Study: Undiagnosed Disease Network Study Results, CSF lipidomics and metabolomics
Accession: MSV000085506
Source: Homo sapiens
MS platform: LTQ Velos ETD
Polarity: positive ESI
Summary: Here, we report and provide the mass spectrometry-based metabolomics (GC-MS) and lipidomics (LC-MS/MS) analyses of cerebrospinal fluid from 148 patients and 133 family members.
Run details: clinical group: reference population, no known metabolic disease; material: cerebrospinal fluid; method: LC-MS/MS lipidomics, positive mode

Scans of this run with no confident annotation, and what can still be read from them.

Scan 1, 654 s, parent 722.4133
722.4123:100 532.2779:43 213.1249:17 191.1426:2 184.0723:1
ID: [M+Na]+ of C42H57N3O6; best candidate, uncertain: Antioxidant TH-1790, Cc1cc(C(C)(C)C)c(O)c(C)c1Cn1c(=O)n(Cc2c(C)cc(C(C)(C)C)c(O)c2C)c(=O)n(Cc2c(C)cc(C(C)(C)C)c(O)c2C)c1=O. Class: Benzene and substituted derivatives.
Fragment ions: 213.1249 C13H18NaO+; 532.2779 C29H39N3NaO5+; 722.4123 C42H57N3NaO6+ (precursor)
Chance of each structure for C42H57N3O6 [M+Na]+: Antioxidant TH-1790, Cc1cc(C(C)(C)C)c(O)c(C)c1Cn1c(=O)n(Cc2c(C)cc(C(C)(C)C)c(O)c2C)c(=O)n(Cc2c(C)cc(C(C)(C)C)c(O)c2C)c1=O: 0.57; CCc1cc(Cn2c(=O)n(Cc3cc(CC)c(O)c(C(C)(C)C)c3)c(=O)n(Cc3cc(CC)c(O)c(C(C)(C)C)c3)c2=O)cc(C(C)(C)C)c1O: 0.04; CC(C)c1cc(Cn2c(=O)n(Cc3cc(C(C)C)c(O)c(C(C)C)c3)c(=O)n(Cc3cc(C(C)C)c(O)c(C(C)C)c3)c2=O)cc(C(C)C)c1O: 0.04; none of these: 0.35

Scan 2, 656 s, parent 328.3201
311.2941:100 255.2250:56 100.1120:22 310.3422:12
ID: C20H42NO2+; most likely C20H41NO2 as [M+H]+. No structure assigned.
Fragment ions: 100.1120 C6H14N+; 311.2941 C20H39O2+ (NH3 lost)
Chance of each structure: oleyl acetate, CCCCCCCCC=CCCCCCCCCOC(C)=O as [M+NH4]+: 0.18; 2-hydroxybutyl-dimethyl-(3-oxotetradecyl)azanium, CCCCCCCCCCCC(=O)CC[N+](C)(C)CC(O)CC as [M]+: 0.05; NAE 18:0, CCCCCCCCCCCCCCCCCC(=O)NCCO as [M+H]+: 0.05; 2-(diethylamino)ethyl tetradecanoate, CCCCCCCCCCCCCC(=O)OCCN(CC)CC as [M+H]+: 0.05; icosane-4,13-dione, CCCCCCCC(=O)CCCCCCCCC(=O)CCC as [M+NH4]+: 0.04; none of these: 0.63

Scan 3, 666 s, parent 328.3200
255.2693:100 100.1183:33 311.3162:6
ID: Composition C20H42NO2+; not identified further.

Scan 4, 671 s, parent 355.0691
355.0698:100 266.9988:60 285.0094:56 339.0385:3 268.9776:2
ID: Likely siloxane background ion.

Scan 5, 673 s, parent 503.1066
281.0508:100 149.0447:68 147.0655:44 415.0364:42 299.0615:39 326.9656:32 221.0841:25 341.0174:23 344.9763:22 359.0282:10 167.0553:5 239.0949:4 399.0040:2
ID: Small ions: 149.0447 C5H9O5+, 147.0655 C6H11O4+. No confident formula. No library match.

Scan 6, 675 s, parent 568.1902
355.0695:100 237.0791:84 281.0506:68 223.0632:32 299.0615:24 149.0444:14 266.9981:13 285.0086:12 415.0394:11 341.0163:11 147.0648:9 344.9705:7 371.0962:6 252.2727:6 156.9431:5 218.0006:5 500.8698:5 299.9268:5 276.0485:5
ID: Small ions: 149.0444 C5H9O5+, 147.0648 C6H11O4+. No confident formula. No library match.

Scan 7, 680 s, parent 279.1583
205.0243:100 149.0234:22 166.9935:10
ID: C16H23O4+; most likely C16H22O4 as [M+H]+. No structure assigned. Some main peaks are unassigned, so the spectrum may be mixed.

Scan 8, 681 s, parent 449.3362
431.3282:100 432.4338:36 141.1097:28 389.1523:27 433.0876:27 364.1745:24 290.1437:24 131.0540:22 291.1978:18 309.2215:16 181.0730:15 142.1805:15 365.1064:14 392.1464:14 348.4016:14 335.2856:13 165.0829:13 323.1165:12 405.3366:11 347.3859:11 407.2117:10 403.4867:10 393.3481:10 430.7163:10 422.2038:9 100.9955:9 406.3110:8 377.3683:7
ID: Ion formula probably C26H45N2O4+. Some main peaks are unassigned, so the spectrum may be mixed.

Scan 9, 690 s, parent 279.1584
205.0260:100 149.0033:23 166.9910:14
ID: Composition C16H23O4+; not identified further. A better scan would help confirm this. Some main peaks are unassigned, so the spectrum may be mixed.

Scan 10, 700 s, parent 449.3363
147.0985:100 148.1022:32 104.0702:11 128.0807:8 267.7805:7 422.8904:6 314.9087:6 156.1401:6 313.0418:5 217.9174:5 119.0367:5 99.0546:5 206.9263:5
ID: Ion formula probably C26H45N2O4+. A better scan would help confirm this. Some main peaks are unassigned, so the spectrum may be mixed.

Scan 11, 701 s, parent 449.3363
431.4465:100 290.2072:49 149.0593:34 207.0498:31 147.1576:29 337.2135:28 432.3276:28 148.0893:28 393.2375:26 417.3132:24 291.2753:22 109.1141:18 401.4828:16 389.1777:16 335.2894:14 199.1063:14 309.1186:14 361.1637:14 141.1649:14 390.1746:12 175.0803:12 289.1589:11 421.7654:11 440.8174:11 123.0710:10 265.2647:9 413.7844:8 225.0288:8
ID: Ion formula probably C26H45N2O4+. A better scan would help confirm this.

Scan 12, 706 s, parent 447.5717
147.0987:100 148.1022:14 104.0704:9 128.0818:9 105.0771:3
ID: Small ions: 128.0818 C5H10N3O+, 104.0704 C4H10NO2+. No confident formula. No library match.

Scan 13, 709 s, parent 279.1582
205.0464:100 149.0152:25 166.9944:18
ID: Ion formula probably C16H23O4+. Some main peaks are unassigned, so the spectrum may be mixed.

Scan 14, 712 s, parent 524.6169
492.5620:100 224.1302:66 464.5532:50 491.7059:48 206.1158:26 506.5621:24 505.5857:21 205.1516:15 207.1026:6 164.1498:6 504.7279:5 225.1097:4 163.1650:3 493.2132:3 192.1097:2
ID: Likely inorganic or metal-containing ion. A better scan would help confirm this.

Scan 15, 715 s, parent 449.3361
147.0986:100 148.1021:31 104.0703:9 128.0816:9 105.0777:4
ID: Ion formula probably C26H45N2O4+. A better scan would help confirm this. Some main peaks are unassigned, so the spectrum may be mixed.

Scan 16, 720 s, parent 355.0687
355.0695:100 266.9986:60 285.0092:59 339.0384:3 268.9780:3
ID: Likely siloxane background ion.

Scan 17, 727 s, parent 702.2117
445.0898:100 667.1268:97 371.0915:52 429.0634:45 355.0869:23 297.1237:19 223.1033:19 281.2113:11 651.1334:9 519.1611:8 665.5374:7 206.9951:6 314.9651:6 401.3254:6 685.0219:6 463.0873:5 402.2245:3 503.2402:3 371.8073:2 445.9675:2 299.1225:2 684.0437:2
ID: Likely siloxane background ion. A better scan would help confirm this.

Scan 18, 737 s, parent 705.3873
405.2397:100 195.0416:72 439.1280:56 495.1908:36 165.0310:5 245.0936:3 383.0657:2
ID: Candidate ion formulas, none certain: C35H63O10P2+, score 0.34; C40H59NaO7P+, score 0.11. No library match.

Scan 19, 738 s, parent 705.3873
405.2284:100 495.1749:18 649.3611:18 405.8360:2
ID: Candidate ion formulas, none certain: C44H53N2O6+, score 0.11. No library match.
